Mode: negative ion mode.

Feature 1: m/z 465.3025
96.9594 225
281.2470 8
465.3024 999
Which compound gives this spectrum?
[M-H]- of C27H46O4S; a weak lead is cholesterol sulfate, CC(C)CCCC(C)C1CCC2C3CC=C4CC(OS(=O)(=O)O)CCC4(C)C3CCC12C or something close to it. Class: Steroids and steroid derivatives. This scan alone may not settle the call. Confidence 0.61. RT = 2.8 min Collision energy 35.
Peaks: 96.9594 HO4S-; 465.3024 C27H45O4S- precursor
Chance of each structure for C27H46O4S [M-H]-: cholesterol sulfate, CC(C)CCCC(C)C1CCC2C3CC=C4CC(OS(=O)(=O)O)CCC4(C)C3CCC12C: 0.42; CC(CCC(C)(C)C)C1CCC2C3CC=C4CC(OS(=O)(=O)O)CCC4(C)C3CCC12C: 0.06; CC(C)CCCC(C)C1CC2C3CC=C4CC(OS(=O)(=O)O)CCC4(C)C3CCC2(C)C1: 0.04; 5a-cholest-7-en-3b-ol sulfate, CC(C)CCCC(C)C1CCC2C3=CCC4CC(OS(=O)(=O)O)CCC4(C)C3CCC21C: 0.04; not listed: 0.44

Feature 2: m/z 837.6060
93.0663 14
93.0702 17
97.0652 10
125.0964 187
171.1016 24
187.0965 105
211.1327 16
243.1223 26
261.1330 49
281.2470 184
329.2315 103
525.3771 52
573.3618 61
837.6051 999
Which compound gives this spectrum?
Likely formula C48H86O11 ([M-H]-, ion C48H85O11-). Confidence 0.81. RT = 2.9 min Collision energy 35.
Peaks: 93.0702 C7H9-; 97.0652 C6H9O-; 125.0964 C8H13O-; 171.1016 C9H15O3-; 187.0965 C9H15O4-; 211.1327 C12H19O3-; 243.1223 C12H19O5-; 261.1330 C12H21O6-; 281.2470 C18H33O2-; 329.2315 C18H33O5-; 525.3771 C30H53O7-; 573.3618 C30H53O10-; 837.6051 C48H85O11- precursor

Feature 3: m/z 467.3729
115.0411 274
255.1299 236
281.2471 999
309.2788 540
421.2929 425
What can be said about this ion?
Tentative composition C28H51O5-. Confidence 0.72. The spectrum may be mixed. RT = 3.0 min Collision energy 35.
Peaks: 281.2471 C18H33O2- (loss of C10H18O3); 309.2788 C20H37O2- (loss of C8H14O3)

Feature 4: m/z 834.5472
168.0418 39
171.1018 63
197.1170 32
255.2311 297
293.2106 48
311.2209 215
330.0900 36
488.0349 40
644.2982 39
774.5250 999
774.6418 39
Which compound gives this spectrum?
Probably PC 34:2;O2, C42H80NO10P, as [M+HCOO]-. Confidence 0.86. RT = 3.0 min Collision energy 35.
Peaks: 171.1018 C9H15O3-; 255.2311 C16H31O2-; 293.2106 C18H29O3-; 311.2209 C18H31O4-; 774.5250 C41H77NO10P- (loss of C2H4O2)

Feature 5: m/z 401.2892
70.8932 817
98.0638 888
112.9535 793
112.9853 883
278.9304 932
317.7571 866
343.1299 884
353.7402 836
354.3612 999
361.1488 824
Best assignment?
Tentative composition C22H41O6-. Some main peaks are unassigned, so the spectrum may be mixed. RT = 3.1 min Collision energy 35.

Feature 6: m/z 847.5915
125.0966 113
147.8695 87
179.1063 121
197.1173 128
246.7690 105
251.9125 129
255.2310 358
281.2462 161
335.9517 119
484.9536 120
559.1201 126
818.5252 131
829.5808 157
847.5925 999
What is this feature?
Neutral losses: H2O to 829.5808. RT = 3.2 min Collision energy 35.

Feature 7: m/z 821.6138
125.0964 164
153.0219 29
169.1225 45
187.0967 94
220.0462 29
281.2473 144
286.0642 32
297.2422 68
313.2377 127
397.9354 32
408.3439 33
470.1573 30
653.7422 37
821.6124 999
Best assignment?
Unknown. RT = 3.3 min Collision energy 35.

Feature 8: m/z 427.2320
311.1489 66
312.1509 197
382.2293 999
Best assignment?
Tentative composition C22H35O8-. This scan alone may not settle the call. Some main peaks are unassigned, so the spectrum may be mixed. RT = 3.6 min Collision energy 35.

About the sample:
Species: Homo sapiens
Mass spectrometer: Obitrap ID-X Tribrid
Material: tibial bone
Method: HILIC, negative ESI, metabolomics
Time: 2-10 days (fresh, pre-placement)
Clinical group: deceased body donor
Decomposition stage: Fresh
Study: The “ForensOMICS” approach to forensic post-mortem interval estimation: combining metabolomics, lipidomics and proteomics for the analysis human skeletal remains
